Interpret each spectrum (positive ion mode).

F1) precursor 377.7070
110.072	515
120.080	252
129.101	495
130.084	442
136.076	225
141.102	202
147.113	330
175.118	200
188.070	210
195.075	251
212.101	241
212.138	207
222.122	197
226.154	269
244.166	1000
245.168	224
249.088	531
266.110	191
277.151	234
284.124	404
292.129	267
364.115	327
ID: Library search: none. Formula: undetermined. Fragments with one fitting formula: 136.076 C8H10NO+. Often a marker: 136.076 (tyrosine immonium); isomers are possible. Observed at 1.6 min.

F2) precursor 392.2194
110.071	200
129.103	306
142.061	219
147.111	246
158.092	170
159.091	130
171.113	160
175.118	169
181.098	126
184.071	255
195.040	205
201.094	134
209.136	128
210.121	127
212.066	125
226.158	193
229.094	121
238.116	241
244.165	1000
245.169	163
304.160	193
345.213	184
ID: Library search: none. Formula: undetermined. Fragments with one fitting formula: 159.091 C10H11N2+, 110.071 C5H8N3+. Often a marker: 110.071 (histidine immonium); isomers are possible. Observed at 1.6 min.

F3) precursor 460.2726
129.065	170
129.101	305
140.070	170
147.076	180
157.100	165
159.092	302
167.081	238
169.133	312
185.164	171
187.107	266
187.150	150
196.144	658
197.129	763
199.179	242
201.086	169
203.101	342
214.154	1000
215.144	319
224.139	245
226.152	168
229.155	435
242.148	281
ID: Ion formula probably C20H38N5O7+. This scan alone may not settle the call. Confidence 0.57. Observed at 1.7 min.
Annotated peaks: 229.155 C11H21N2O3+; 224.139 C11H18N3O2+; 214.154 C10H20N3O2+; 201.086 C8H13N2O4+; 199.179 C11H23N2O+; 197.129 C10H17N2O2+; 196.144 C10H18N3O+; 187.107 C8H15N2O3+; 185.164 C10H21N2O+; 169.133 C9H17N2O+; 167.081 C8H11N2O2+; 159.092 C10H11N2+; 147.076 C5H11N2O3+; 140.070 C7H10NO2+; 129.065 C5H9N2O2+

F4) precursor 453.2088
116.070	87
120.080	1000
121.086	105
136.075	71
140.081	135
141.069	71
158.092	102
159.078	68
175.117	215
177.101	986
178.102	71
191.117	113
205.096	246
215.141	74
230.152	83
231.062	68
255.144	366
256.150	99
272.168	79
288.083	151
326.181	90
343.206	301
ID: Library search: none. Formula: undetermined. Fragments with one fitting formula: 141.069 C11H9+, 116.070 C5H10NO2+. Observed at 1.9 min.

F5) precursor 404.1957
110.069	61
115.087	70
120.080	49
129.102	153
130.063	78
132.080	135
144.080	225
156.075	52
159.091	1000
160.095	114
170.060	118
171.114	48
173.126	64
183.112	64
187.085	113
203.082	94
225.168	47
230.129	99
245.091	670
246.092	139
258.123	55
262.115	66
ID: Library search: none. Formula: undetermined. Fragments with one fitting formula: 159.091 C10H11N2+, 144.080 C10H10N+, 132.080 C9H10N+, 115.087 C5H11N2O+. Often a marker: 159.091 (tryptophan immonium); isomers are possible. Observed at 2.0 min.

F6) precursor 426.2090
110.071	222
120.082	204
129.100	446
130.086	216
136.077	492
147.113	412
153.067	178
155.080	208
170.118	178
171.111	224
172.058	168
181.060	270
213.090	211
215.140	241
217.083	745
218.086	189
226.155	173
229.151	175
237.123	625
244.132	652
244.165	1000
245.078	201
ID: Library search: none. Formula: undetermined. Fragments with one fitting formula: 170.118 C9H16NO2+, 130.086 C6H12NO2+. Observed at 2.1 min.

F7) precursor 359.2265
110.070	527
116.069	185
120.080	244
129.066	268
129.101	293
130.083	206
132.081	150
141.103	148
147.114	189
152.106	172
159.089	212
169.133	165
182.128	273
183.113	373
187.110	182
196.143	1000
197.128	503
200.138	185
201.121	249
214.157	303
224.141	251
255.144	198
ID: Ion C16H31N4O5+, likely [M+H]+ of C16H30N4O5; structure open. This scan alone may not settle the call. Confidence 0.77. Observed at 2.3 min.
Annotated peaks: 255.144 C11H19N4O3+ (loss of C5H12O2); 224.141 C13H20O3+•; 200.138 C9H18N3O2+ (loss of C7H13NO3); 197.128 C10H17N2O2+ (loss of C6H14N2O3); 187.110 C11H13N3+•; 183.113 C9H15N2O2+ (loss of C7H16N2O3); 182.128 C9H16N3O+ (loss of C7H15NO4); 169.133 C9H17N2O+ (loss of C7H14N2O4); 152.106 C9H14NO+; 141.103 C7H13N2O+; 132.081 C9H10N+; 129.066 C5H9N2O2+; 110.070 C5H8N3+
Possible structures for C16H30N4O5 [M+H]+ (probability): Gln-Val-Leu, CC(C)CC(NC(=O)C(NC(=O)C(N)CCC(N)=O)C(C)C)C(=O)O, p=0.27; Gln-Val-Ile, CCC(C)C(NC(=O)C(NC(=O)C(N)CCC(N)=O)C(C)C)C(=O)O, p=0.08; other, p=0.65

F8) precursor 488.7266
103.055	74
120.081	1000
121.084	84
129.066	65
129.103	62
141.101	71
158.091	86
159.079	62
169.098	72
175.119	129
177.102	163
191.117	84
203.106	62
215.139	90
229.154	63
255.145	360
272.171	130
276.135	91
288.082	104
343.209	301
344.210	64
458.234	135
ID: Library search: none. Formula: undetermined. Fragments with one fitting formula: 103.055 C8H7+. Observed at 2.4 min.

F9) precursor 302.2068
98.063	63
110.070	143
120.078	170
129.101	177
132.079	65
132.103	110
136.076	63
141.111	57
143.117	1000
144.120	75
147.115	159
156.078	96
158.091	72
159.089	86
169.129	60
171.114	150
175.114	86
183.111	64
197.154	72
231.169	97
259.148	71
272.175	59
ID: Ion C14H28N3O4+, likely [M+H]+ of C14H27N3O4; structure open. This scan alone may not settle the call. Confidence 0.91. Observed at 2.4 min.
Annotated peaks: 231.169 C11H23N2O3+ (loss of C3H5NO); 197.154 C12H21O2+ (loss of C2H7N3O2); 143.117 C7H15N2O+ (loss of C7H13NO3); 136.076 C8H10NO+ (loss of C6H18N2O3); 110.070 C5H8N3+ (loss of C9H20O4)
Possible structures for C14H27N3O4 [M+H]+ (probability): Ala-Ile-Val, CCC(C)C(NC(=O)C(C)N)C(=O)NC(C(=O)O)C(C)C, p=0.09; Ala-Leu-Val, CC(C)CC(NC(=O)C(C)N)C(=O)NC(C(=O)O)C(C)C, p=0.08; other, p=0.83

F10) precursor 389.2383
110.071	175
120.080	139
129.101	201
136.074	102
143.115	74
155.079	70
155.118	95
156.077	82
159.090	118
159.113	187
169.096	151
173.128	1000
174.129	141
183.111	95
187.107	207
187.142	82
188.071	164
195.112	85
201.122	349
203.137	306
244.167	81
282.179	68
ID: Ion formula probably C17H33N4O6+. The call may need more than this one scan. Confidence 0.73. Observed at 2.4 min.
Annotated peaks: 203.137 C9H19N2O3+ (loss of C8H14N2O3); 201.122 C9H17N2O3+ (loss of C8H16N2O3); 195.112 C10H15N2O2+ (loss of C7H18N2O4); 188.071 C11H10NO2+; 187.107 C8H15N2O3+; 183.111 C9H15N2O2+; 173.128 C8H17N2O2+; 169.096 C8H13N2O2+; 159.113 C7H15N2O2+; 156.077 C6H10N3O2+; 155.118 C8H15N2O+; 136.074 C6H8N4+•; 110.071 C5H8N3+

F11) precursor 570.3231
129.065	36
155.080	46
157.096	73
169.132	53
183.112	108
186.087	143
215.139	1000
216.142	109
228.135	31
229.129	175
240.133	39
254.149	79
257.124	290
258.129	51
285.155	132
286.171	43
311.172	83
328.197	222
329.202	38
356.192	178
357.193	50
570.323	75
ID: Ion C25H44N7O8+, likely [M+H]+ of C25H43N7O8; structure open. Likely class: Polypeptides. Confidence 0.90. Observed at 2.5 min.
Annotated peaks: 570.323 C25H44N7O8+ (precursor); 356.192 C15H26N5O5+; 311.172 C14H23N4O4+; 286.171 C8H24N5O6+; 254.149 C12H20N3O3+; 229.129 C9H17N4O3+; 215.139 C10H19N2O3+; 186.087 C7H12N3O3+; 183.112 C9H15N2O2+; 157.096 C7H13N2O2+; 155.080 C7H11N2O2+
Possible structures for C25H43N7O8 [M+H]+ (probability): CC(N)C(=O)NCC(=O)NCC(=O)NC(C)C(=O)NC(C(=O)N1CCCC1C(=O)NC(C(=O)O)C(C)C)C(C)C (in silico), p=0.07; CC(NC(=O)CN)C(=O)NCC(=O)NC(C)C(=O)NC(C(=O)N1CCCC1C(=O)NC(C(=O)O)C(C)C)C(C)C (in silico), p=0.03; other, p=0.90

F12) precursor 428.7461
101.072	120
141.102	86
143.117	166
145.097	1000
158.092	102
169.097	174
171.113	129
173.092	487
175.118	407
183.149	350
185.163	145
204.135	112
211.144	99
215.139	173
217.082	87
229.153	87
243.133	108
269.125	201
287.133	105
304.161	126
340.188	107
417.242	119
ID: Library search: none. Formula: undetermined. Fragments with one fitting formula: 101.072 C4H9N2O+. Observed at 2.5 min.

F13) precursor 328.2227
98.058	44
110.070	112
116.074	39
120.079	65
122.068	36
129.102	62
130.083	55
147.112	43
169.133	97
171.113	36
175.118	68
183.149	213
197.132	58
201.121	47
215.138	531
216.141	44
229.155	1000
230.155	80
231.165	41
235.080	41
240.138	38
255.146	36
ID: Tentatively CCC(C)C(NC(=O)C1CCCN1C(=O)C(N)C(C)C)C(=O)O or a related isomer (C16H29N3O4, [M+H]+). Confidence 0.52. Observed at 2.5 min.
Annotated peaks: 229.155 C11H21N2O3+ (loss of C5H9NO); 215.138 C10H19N2O3+ (loss of C6H11NO); 197.132 C15H17+ (loss of CH13N3O4); 183.149 C10H19N2O+ (loss of C6H11NO3); 169.133 C9H17N2O+ (loss of C7H13NO3); 147.112 C6H15N2O2+ (loss of C10H15NO2); 110.070 C5H8N3+
Possible structures for C16H29N3O4 [M+H]+ (probability): Ile-Pro-Val, CCC(C)C(N)C(=O)N1CCCC1C(=O)NC(C(=O)O)C(C)C, p=0.28; Leu-Pro-Val, CC(C)CC(N)C(=O)N1CCCC1C(=O)NC(C(=O)O)C(C)C, p=0.14; Diprotin B, CC(C)CC(NC(=O)C1CCCN1C(=O)C(N)C(C)C)C(=O)O, p=0.08; CCC(C)C(NC(=O)C1CCCN1C(=O)C(N)C(C)C)C(=O)O, p=0.06; other, p=0.44

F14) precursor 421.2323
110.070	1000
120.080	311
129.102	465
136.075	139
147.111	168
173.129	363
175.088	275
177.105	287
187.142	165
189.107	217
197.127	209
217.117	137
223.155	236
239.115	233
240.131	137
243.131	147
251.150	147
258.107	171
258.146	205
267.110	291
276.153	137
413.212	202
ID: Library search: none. Formula: undetermined. Fragments with one fitting formula: 110.070 C5H8N3+. Often a marker: 110.070 (histidine immonium); isomers are possible. Observed at 2.7 min.

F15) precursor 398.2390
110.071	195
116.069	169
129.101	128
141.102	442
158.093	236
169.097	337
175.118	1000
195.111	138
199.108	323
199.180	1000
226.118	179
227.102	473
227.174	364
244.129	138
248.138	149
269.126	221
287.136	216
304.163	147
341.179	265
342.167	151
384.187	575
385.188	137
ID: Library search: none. Formula: undetermined. Fragments with one fitting formula: 116.069 C5H10NO2+, 110.071 C5H8N3+. Often a marker: 110.071 (histidine immonium); isomers are possible. Observed at 2.7 min.

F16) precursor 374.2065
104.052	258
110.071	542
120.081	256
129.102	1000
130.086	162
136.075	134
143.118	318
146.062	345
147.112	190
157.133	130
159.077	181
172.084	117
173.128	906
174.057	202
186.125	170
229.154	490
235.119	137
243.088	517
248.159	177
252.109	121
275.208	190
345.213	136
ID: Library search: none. Candidate ion formulas, none certain: C20H28N3O4+ (78% of fragment height). Fragments with one fitting formula: 147.112 C6H15N2O2+, 143.118 C7H15N2O+, 110.071 C5H8N3+. Often a marker: 110.071 (histidine immonium); isomers are possible. Observed at 2.8 min.

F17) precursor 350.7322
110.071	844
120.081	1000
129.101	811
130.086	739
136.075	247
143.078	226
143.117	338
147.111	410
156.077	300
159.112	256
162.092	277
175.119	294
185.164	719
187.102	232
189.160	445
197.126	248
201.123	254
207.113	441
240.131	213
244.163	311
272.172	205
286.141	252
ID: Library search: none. Formula: undetermined. Fragments with one fitting formula: 130.086 C6H12NO2+. Observed at 2.8 min.

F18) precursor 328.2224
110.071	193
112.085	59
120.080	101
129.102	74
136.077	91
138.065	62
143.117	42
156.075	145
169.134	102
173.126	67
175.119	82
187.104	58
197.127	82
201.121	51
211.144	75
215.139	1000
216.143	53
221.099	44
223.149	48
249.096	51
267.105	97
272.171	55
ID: Ion C16H30N3O4+, likely [M+H]+ of C16H29N3O4; structure open. Confidence 0.79. Observed at 2.9 min.
Annotated peaks: 215.139 C10H19N2O3+ (loss of C6H11NO); 211.144 C11H19N2O2+ (loss of C5H11NO2); 197.127 C10H17N2O2+ (loss of C6H13NO2); 169.134 C9H17N2O+ (loss of C7H13NO3); 156.075 C6H10N3O2+ (loss of C10H20O2); 143.117 C7H15N2O+ (loss of C9H15NO3); 138.065 C6H8N3O+ (loss of C10H22O3); 110.071 C5H8N3+
Possible structures for C16H29N3O4 [M+H]+ (probability): Ile-Pro-Val, CCC(C)C(N)C(=O)N1CCCC1C(=O)NC(C(=O)O)C(C)C, p=0.34; Leu-Pro-Val, CC(C)CC(N)C(=O)N1CCCC1C(=O)NC(C(=O)O)C(C)C, p=0.04; other, p=0.62

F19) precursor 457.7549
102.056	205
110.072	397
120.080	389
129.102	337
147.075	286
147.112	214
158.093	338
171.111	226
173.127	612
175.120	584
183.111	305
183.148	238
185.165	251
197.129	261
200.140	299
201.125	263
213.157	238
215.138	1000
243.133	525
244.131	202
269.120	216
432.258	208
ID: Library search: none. Formula: undetermined. Fragments with one fitting formula: 147.112 C6H15N2O2+, 147.075 C5H11N2O3+, 102.056 C4H8NO2+. Observed at 2.9 min.

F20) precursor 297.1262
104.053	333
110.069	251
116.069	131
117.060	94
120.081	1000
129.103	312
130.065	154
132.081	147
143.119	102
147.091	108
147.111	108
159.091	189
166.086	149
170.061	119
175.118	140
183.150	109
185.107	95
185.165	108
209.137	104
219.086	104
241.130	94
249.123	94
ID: Ion formula probably C14H21N2O3S+. Confidence 0.54. Observed at 2.9 min.
Annotated peaks: 249.123 C13H17N2O3+ (loss of CH4S); 185.107 C12H13N2+ (loss of C2H8O3S); 183.150 C10H19N2O+ (loss of C4H2O2S); 166.086 C9H12NO2+ (loss of C5H9NOS); 159.091 C10H11N2+ (loss of C4H10O3S); 147.091 C9H11N2+ (loss of C5H10O3S); 143.119 C7H15N2O+ (loss of C7H6O2S); 132.081 C9H10N+ (loss of C5H11NO3S); 130.065 C9H8N+ (loss of C5H13NO3S); 104.053 C4H10NS+ (loss of C10H11NO3)

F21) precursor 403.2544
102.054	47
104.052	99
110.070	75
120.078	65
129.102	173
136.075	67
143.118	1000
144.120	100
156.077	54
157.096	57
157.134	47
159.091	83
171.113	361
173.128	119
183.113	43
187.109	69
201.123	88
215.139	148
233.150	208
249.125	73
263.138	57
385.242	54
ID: Ion C18H35N4O6+, likely [M+H]+ of C18H34N4O6; structure open. This scan alone may not settle the call. Confidence 0.87. Observed at 3.0 min.
Annotated peaks: 385.242 C18H33N4O5+ (loss of H2O); 233.150 C10H21N2O4+ (loss of C8H14N2O2); 215.139 C10H19N2O3+ (loss of C8H16N2O3); 201.123 C9H17N2O3+; 183.113 C9H15N2O2+; 173.128 C8H17N2O2+; 171.113 C8H15N2O2+; 159.091 C10H11N2+; 157.134 C8H17N2O+; 157.096 C7H13N2O2+; 156.077 C6H10N3O2+; 143.118 C7H15N2O+; 136.075 C8H10NO+; 110.070 C5H8N3+; 102.054 C4H8NO2+

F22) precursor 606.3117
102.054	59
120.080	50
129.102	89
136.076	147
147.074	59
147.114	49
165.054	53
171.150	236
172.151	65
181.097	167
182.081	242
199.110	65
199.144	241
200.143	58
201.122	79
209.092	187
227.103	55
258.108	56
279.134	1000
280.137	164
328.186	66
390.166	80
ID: Ion C29H44N5O9+, likely [M+H]+ of C29H43N5O9; structure open. Confidence 0.84. Observed at 3.0 min.
Annotated peaks: 390.166 C19H24N3O6+; 328.186 C15H26N3O5+; 279.134 C14H19N2O4+; 258.108 C10H16N3O5+; 227.103 C10H15N2O4+; 209.092 C10H13N2O3+; 201.122 C9H17N2O3+; 200.143 C14H18N+; 199.144 C10H19N2O2+; 182.081 C9H12NO3+; 181.097 C9H13N2O2+; 171.150 C9H19N2O+; 165.054 C9H9O3+; 136.076 C8H10NO+; 102.054 C4H8NO2+
Possible structures for C29H43N5O9 [M+H]+ (probability): CC(C)C(N)C(=O)NC(C(=O)NC(CCC(=O)O)C(=O)N1CCCC1C(=O)NC(Cc1ccc(O)cc1)C(=O)O)C(C)C (in silico), p=0.17; CC(C)CC(NC(=O)C(C)(C)N)C(=O)NC(CCC(=O)O)C(=O)N1CCCC1C(=O)NC(Cc1ccc(O)cc1)C(=O)O (in silico), p=0.04; other, p=0.79

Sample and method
Organism: Mus musculus
MS platform: maXis
Preparation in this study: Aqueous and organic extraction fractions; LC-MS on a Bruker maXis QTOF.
Extract: aqueous
Study: Mouse dataset
